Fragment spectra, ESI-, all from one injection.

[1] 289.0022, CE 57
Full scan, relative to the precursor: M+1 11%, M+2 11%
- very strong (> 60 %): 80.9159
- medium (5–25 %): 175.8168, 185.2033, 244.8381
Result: Reads as inorganic or metal-containing ion. Confidence 0.65. RT = 76 s

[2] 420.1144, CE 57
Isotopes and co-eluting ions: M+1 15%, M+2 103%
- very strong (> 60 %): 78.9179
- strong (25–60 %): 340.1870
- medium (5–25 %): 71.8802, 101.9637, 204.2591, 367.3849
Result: Tentative composition C17H23BrN7O-. A better scan would help confirm this. Confidence 0.80. RT = 78 s.
Peak formulas, by exact mass: 78.9179: Br- | 340.1870: C17H22N7O- loss of HBr

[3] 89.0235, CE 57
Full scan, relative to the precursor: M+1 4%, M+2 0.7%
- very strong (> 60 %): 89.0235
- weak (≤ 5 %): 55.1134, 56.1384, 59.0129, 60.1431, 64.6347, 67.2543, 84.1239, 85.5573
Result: Composition C3H5O3-; not identified further. A better scan would help confirm this. RT = 78 s

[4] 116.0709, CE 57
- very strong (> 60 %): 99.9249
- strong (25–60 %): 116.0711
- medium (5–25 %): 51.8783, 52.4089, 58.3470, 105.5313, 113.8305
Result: Composition C5H10NO2-; not identified further. A better scan would help confirm this. The spectrum may be mixed. RT = 79 s

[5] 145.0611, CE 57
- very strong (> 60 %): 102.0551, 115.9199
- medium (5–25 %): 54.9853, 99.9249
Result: Ion C5H9N2O3-, likely [M-H]- of C5H10N2O3; structure open. Much of the strong signal is not assigned to this ion. The spectrum may be mixed. RT = 79 s

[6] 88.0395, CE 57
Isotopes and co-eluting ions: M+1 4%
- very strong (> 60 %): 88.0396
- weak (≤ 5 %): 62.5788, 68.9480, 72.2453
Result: Tentative composition C3H6NO2-. May be an in-source fragment. RT = 80 s

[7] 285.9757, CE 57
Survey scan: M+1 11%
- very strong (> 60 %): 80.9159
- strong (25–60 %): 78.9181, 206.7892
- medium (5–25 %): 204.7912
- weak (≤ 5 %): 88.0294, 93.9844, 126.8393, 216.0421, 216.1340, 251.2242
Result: Reads as inorganic or metal-containing ion. Confidence 0.80. RT = 80 s

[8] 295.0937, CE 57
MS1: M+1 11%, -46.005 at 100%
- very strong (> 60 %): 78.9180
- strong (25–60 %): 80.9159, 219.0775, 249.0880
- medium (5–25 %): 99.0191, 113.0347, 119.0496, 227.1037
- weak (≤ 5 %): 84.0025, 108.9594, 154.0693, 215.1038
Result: Tentative composition C13H15N2O6-. RT = 80 s

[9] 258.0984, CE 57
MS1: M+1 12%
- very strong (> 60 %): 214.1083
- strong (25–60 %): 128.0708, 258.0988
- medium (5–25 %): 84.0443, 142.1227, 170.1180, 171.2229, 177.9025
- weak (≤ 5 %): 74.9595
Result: Tentative composition C11H16NO6-. Confidence 0.52. RT = 81 s.
Structure candidates for C11H17NO6 [M-H]-, most likely first: 2-(oxane-2-carbonylamino)pentanedioic acid, O=C(O)CCC(NC(=O)C1CCCCO1)C(=O)O, p=0.05 | O=C(O)CCC(C(=O)O)N1CCCCC1C(=O)O (in silico), p=0.04 | 2-[(2-methyloxolane-2-carbonyl)amino]pentanedioic acid, CC1(C(=O)NC(CCC(=O)O)C(=O)O)CCCO1, p=0.04 | other, p=0.87
Peak formulas, by exact mass: 84.0443: C4H6NO- loss of C7H10O5 | 128.0708: C6H10NO2- loss of C5H6O4 | 142.1227: C8H16NO- loss of C3O5 | 170.1180: C9H16NO2- loss of C2O4 | 214.1083: C10H16NO4- loss of CO2 | 258.0988: precursor

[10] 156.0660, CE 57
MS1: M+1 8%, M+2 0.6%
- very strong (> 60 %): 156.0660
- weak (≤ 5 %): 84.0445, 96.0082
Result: Ion C7H10NO3-, likely [M-H]- of C7H11NO3; structure open. Confidence 0.86. RT = 81 s.
Peak formulas, by exact mass: 84.0445: C4H6NO- loss of C3H4O2 | 96.0082: C4H2NO2- loss of C3H8O | 156.0660: precursor

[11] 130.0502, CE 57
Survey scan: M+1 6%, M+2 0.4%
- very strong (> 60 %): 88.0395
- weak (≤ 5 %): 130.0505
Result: Composition C5H8NO3-; not identified further. A better scan would help confirm this. Confidence 0.98. RT = 82 s.
Structure candidates for C5H9NO3 [M-H]-, most likely first: N-acetylalanine, CC(=O)NC(C)C(=O)O, p=0.20 | N-Acetyl-beta-alanine, CC(=O)NCCC(=O)O, p=0.07 | other, p=0.73
Peak formulas, by exact mass: 88.0395: C3H6NO2- loss of C2H2O | 130.0505: precursor

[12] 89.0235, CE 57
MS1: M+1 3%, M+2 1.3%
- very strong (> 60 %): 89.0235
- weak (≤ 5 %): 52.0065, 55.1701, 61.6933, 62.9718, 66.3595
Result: Composition C3H5O3-; not identified further. A better scan would help confirm this. RT = 83 s

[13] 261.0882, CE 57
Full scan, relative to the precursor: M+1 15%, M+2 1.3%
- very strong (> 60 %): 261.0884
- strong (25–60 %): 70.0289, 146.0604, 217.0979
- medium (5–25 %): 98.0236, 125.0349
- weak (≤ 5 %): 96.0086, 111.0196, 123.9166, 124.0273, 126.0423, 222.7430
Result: [M-H]- of C13H14N2O4; a weak lead is O=C(O)CC1NC(=O)C(Cc2ccccc2)NC1=O or something close to it. Confidence 0.67. RT = 83 s.
Structure candidates for C13H14N2O4 [M-H]-, most likely first: O=C(O)CC1NC(=O)C(Cc2ccccc2)NC1=O, p=0.67 | 6-amino-3-benzyl-1,4-oxazocane-2,5,8-trione, NC1CC(=O)OC(=O)C(Cc2ccccc2)NC1=O, p=0.05 | other, p=0.28
Peak formulas, by exact mass: 70.0289: C3H4NO- loss of C10H9NO3 | 98.0236: C4H4NO2- loss of C9H9NO2 | 111.0196: C4H3N2O2- loss of C9H10O2 | 125.0349: C5H5N2O2- loss of C8H8O2 | 146.0604: C9H8NO- loss of C4H5NO3 | 217.0979: C12H13N2O2- loss of CO2 | 261.0884: precursor

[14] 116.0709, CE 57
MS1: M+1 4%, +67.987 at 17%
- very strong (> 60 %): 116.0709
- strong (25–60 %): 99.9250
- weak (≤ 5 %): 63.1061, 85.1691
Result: Composition C5H10NO2-; not identified further. A better scan would help confirm this. RT = 83 s

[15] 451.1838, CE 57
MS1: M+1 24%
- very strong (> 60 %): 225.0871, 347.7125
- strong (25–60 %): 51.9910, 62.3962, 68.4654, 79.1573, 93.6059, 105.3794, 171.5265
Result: Tentative composition C20H27N4O8-. This ion alone may not settle the call. Much of the strong signal is not assigned to this ion. RT = 83 s

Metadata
Instrument: Thermo Q Exactive HF hybrid Orbitrap
Study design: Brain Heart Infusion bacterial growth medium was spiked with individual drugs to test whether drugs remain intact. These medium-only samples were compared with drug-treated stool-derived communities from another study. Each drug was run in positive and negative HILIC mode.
Treatment: Chlorpromazinehydrochloride
Run type: medium control
Medium: Brain Heart Infusion
Material: bacterial growth medium
Dose: 20 µM
Data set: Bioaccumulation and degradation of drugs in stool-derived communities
